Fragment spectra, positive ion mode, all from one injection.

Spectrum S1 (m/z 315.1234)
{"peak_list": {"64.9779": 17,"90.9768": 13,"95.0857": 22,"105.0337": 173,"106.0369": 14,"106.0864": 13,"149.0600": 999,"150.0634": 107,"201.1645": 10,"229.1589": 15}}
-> Likely Diethylene glycol dibenzoate, O=C(OCCOCCOC(=O)c1ccccc1)c1ccccc1 (C18H18O5, [M+H]+). Estimated probability 0.84. RT 4.7 min.
Chance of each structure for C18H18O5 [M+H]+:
- Diethylene glycol dibenzoate, O=C(OCCOCCOC(=O)c1ccccc1)c1ccccc1 84%
- none of these 16%
Assigned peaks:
- 149.0600 = C9H9O2+
- 105.0337 = C7H5O+ benzoyl

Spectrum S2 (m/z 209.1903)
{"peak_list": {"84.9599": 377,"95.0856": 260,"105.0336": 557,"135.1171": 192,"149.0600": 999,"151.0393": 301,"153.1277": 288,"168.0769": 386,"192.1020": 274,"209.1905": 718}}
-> Tentative composition C14H25O+. RT 4.7 min.

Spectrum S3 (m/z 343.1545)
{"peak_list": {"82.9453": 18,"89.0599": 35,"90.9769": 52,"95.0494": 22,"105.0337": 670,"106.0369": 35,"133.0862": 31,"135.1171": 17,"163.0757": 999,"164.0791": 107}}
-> [M+H]+ of C20H22O5; best candidate, uncertain: Di(propylene glycol) dibenzoate, CC(COCC(C)OC(=O)c1ccccc1)OC(=O)c1ccccc1. Class: Benzene and substituted derivatives. Estimated probability 0.61. RT 4.7 min.
Chance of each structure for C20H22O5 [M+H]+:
- Di(propylene glycol) dibenzoate, CC(COCC(C)OC(=O)c1ccccc1)OC(=O)c1ccccc1 61%
- 2-(2-benzoyloxypropoxy)propyl benzoate, CC(COC(=O)c1ccccc1)OCC(C)OC(=O)c1ccccc1 11%
- 3-(3-benzoyloxypropoxy)propyl benzoate, O=C(OCCCOCCCOC(=O)c1ccccc1)c1ccccc1 10%
- 2-(1-benzoyloxypropan-2-yloxy)propyl benzoate, CC(COC(=O)c1ccccc1)OC(C)COC(=O)c1ccccc1 9%
- none of these 9%
Assigned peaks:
- 163.0757 = C10H11O2+
- 105.0337 = C7H5O+

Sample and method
Mass spectrometer: Q Exactive
Run type: blank
Method: C18 positive mode DDA Q Exactive
Dataset: Maternal Infant Mouse Antibiotics
MassIVE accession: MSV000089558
